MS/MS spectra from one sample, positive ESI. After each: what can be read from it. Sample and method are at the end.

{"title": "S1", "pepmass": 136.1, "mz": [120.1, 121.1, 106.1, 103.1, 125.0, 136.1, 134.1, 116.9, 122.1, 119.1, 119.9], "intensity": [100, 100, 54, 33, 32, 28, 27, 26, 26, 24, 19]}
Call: The ion is C9H14N+. A better scan would help confirm this. tR 442 s.

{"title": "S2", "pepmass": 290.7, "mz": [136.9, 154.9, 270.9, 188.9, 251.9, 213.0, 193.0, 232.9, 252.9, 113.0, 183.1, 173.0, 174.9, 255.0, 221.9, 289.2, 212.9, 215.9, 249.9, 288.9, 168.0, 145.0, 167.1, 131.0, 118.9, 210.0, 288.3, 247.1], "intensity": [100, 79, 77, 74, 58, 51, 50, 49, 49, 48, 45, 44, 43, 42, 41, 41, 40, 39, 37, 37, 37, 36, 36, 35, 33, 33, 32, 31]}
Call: Likely inorganic or metal-containing ion. tR 415 s.

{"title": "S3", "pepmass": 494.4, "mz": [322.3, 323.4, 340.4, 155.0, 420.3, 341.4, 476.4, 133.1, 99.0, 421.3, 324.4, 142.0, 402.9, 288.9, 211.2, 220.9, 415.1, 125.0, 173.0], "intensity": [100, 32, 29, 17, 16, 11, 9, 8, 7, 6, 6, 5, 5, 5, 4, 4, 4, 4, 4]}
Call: A weak lead: LPE O-20:1, C25H52NO6P, [M+H]+. A better scan would help confirm this. tR 455 s.

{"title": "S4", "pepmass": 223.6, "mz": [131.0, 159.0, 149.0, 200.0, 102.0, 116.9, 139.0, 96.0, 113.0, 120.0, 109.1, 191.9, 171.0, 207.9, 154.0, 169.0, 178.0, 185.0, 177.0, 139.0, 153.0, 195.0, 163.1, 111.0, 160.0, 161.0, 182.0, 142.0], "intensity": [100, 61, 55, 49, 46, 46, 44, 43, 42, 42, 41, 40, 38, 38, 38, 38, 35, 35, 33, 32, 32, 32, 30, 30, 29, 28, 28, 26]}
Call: Likely inorganic or metal-containing ion. tR 455 s.

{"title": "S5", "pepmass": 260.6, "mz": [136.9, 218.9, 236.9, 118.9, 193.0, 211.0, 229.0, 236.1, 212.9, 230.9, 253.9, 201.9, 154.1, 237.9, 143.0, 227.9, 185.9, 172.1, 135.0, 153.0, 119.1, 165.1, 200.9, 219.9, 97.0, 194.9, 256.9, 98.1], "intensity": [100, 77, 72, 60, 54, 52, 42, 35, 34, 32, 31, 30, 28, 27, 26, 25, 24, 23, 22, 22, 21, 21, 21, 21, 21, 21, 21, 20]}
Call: Likely inorganic or metal-containing ion. tR 406 s.

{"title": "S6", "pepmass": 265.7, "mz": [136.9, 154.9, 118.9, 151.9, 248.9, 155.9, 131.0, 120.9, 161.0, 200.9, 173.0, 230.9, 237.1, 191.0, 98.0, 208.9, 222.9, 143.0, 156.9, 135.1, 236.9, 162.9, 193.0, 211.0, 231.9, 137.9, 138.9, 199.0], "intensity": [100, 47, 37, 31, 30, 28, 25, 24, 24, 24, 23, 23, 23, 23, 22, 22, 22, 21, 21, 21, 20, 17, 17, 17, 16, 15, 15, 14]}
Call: Likely inorganic or metal-containing ion. tR 423 s.

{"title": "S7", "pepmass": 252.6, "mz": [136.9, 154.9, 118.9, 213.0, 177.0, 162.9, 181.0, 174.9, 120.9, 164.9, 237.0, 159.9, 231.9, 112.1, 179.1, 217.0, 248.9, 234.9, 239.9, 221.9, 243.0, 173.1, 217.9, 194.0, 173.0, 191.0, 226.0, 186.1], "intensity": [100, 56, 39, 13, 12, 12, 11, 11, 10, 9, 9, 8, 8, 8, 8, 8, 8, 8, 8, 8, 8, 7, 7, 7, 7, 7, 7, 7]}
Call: Likely inorganic or metal-containing ion. tR 416 s.

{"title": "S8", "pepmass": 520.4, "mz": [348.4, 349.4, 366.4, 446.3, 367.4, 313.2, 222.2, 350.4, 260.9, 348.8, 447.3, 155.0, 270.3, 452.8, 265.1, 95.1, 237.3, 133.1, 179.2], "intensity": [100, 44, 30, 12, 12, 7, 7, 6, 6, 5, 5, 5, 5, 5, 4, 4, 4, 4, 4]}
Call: Probably LPE O-22:2, C27H54NO6P, as [M+H]+. tR 461 s.

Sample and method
Sample origin: Homo sapiens
MS platform: maXis
Preparation in this study: Sputum extracted sequentially with ethyl acetate then methanol, dried and redissolved in methanol. Bruker maXis qTOF, water/acetonitrile gradient with 0.1% formic acid, 840 s run, positive ion data-dependent MS/MS.
Sample: clinical group: cystic fibrosis; method: Bruker maXis qTOF, positive mode, LC-MS/MS; material: sputum; extract: ethyl acetate then methanol
Project: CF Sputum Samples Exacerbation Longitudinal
Tags: cystic fibrosis, sputum
